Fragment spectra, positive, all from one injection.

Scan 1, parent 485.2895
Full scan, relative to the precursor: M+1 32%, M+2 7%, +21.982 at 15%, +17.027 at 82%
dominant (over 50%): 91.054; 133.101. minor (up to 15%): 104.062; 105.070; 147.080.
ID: [M+H]+ of C29H40O6, probably CCCc1ccc(C2OC(C(O)CO)C3OC(c4ccc(CCC)cc4)OC(CCC)C3O2)cc1. Likely class: Benzene and substituted derivatives. (p = 0.87). Eluted at 43 s. Energy setting: 50.
Fragment ions: 91.054 C7H7+ benzyl/tropylium; 105.070 C8H9+; 133.101 C10H13+
Chance of each structure for C29H40O6 [M+H]+: CCCc1ccc(C2OC(C(O)CO)C3OC(c4ccc(CCC)cc4)OC(CCC)C3O2)cc1 0.87; none of these 0.13

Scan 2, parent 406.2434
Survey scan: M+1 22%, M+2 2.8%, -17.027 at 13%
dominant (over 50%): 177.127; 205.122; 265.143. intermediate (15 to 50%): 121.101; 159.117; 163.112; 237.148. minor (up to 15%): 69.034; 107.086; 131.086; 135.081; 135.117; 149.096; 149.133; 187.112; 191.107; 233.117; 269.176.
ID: Likely formula C19H32O8 ([M+NH4]+, ion C19H36NO8+). (p = 0.76). Eluted at 42 s. Energy setting: 50.
Fragment ions: 69.034 C4H5O+; 107.086 C8H11+; 121.101 C9H13+; 131.086 C10H11+; 135.081 C9H11O+; 135.117 C10H15+; 149.096 C10H13O+; 149.133 C11H17+; 159.117 C12H15+; 163.112 C11H15O+; 177.127 C12H17O+; 187.112 C13H15O+; 191.107 C12H15O2+; 205.122 C13H17O2+; 269.176 C18H23NO+•

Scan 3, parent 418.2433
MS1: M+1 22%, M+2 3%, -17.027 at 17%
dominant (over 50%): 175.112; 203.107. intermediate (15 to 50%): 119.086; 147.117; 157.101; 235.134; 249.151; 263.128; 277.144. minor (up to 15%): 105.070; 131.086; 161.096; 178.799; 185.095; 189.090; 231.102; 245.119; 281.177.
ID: Likely formula C20H32O8 ([M+NH4]+, ion C20H36NO8+). (p = 0.80). Eluted at 43 s. Energy setting: 50.
Fragment ions: 105.070 C8H9+; 119.086 C9H11+; 131.086 C10H11+; 147.117 C11H15+; 157.101 C12H13+; 161.096 C11H13O+; 175.112 C12H15O+; 189.090 C12H13O2+; 203.107 C13H15O2+

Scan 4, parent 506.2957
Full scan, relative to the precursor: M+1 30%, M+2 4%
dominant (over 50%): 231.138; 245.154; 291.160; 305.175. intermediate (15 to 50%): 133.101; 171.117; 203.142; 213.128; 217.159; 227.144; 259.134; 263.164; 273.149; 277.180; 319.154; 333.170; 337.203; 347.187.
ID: Ion formula probably C24H44NO10+. The call may need more than this one scan. (p = 0.62). Eluted at 43 s. Energy setting: 50.
Fragment ions: 133.101 C10H13+; 171.117 C13H15+; 203.142 C14H19O+; 213.128 C15H17O+; 217.159 C15H21O+; 227.144 C16H19O+; 231.138 C15H19O2+; 245.154 C16H21O2+; 263.164 C16H23O3+; 273.149 C17H21O3+; 277.180 C17H25O3+

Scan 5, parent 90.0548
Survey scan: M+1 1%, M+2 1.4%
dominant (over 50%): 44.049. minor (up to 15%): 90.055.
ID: [M+H]+ of C3H7NO2; best candidate, uncertain: Alanine, CC(N)C(=O)O. Likely class: Carboxylic acids and derivatives. (p = 0.51). Eluted at 43 s. Energy setting: 50.
Fragment ions: 44.049 C2H6N+ loss of CH2O2; 90.055 C3H8NO2+ (precursor)
Chance of each structure for C3H7NO2 [M+H]+: Alanine, CC(N)C(=O)O 0.51; Sarcosine, CNCC(=O)O 0.13; none of these 0.36

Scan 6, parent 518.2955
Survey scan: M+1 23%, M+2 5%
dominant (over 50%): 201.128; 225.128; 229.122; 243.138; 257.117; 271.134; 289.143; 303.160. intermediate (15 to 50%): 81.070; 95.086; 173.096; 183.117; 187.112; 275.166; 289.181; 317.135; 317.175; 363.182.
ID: Ion formula probably C25H44NO10+. (p = 0.51). Eluted at 43 s. Energy setting: 50.
Fragment ions: 81.070 C6H9+; 95.086 C7H11+; 173.096 C12H13O+; 183.117 C14H15+; 187.112 C13H15O+; 201.128 C14H17O+; 229.122 C15H17O2+; 243.138 C16H19O2+; 257.117 C16H17O3+; 275.166 C20H21N+•

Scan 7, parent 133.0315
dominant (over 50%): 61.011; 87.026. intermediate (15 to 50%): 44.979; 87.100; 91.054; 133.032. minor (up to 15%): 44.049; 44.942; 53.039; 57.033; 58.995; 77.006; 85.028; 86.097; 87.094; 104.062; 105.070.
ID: Likely formula C5H8O2S ([M+H]+, ion C5H9O2S+). (p = 0.71) The spectrum may be mixed. Eluted at 42 s. Energy setting: 50.
Fragment ions: 44.979 CHS+ loss of C4H8O2; 53.039 C4H5+ loss of CH4O2S; 57.033 C3H5O+ loss of C2H4OS; 58.995 C2H3S+ loss of C3H6O2; 61.011 C2H5S+ loss of C3H4O2; 77.006 C2H5OS+ loss of C3H4O; 85.028 C4H5O2+ loss of CH4S; 87.026 C4H7S+ loss of CH2O2; 133.032 C5H9O2S+ (precursor)
Chance of each structure for C5H8O2S [M+H]+: 3-methylsulfanyloxolan-2-one, CSC1CCOC1=O 0.18; none of these 0.82

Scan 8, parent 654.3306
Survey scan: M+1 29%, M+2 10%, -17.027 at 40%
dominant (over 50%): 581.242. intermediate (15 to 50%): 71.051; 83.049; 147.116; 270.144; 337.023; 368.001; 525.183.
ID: [M+NH4]+ of C33H50O8P2; best candidate, uncertain: CC(C)(C)c1ccc(OP2(=O)OCC3(CO2)COP(=O)(Oc2ccc(C(C)(C)C)cc2C(C)(C)C)OC3)c(C(C)(C)C)c1. This scan alone may not settle the call. (p = 0.60). Eluted at 42 s. Energy setting: 50.
Fragment ions: 83.049 C5H7O+; 147.116 C11H15+; 337.023 C11H15O8P2+; 581.242 C29H43O8P2+ loss of C4H11N
Chance of each structure for C33H50O8P2 [M+NH4]+: CC(C)(C)c1ccc(OP2(=O)OCC3(CO2)COP(=O)(Oc2ccc(C(C)(C)C)cc2C(C)(C)C)OC3)c(C(C)(C)C)c1 0.60; none of these 0.40

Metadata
Organism or sample type: Escherichia coli
Instrument: Thermo Orbitrap Exploris 240
This injection: treatment: untreated growth control; material: culture supernatant; time: 2 h; strain: clinical isolate; sample source: E coli bacteria medium supernatant; timepoint: 2h
Project: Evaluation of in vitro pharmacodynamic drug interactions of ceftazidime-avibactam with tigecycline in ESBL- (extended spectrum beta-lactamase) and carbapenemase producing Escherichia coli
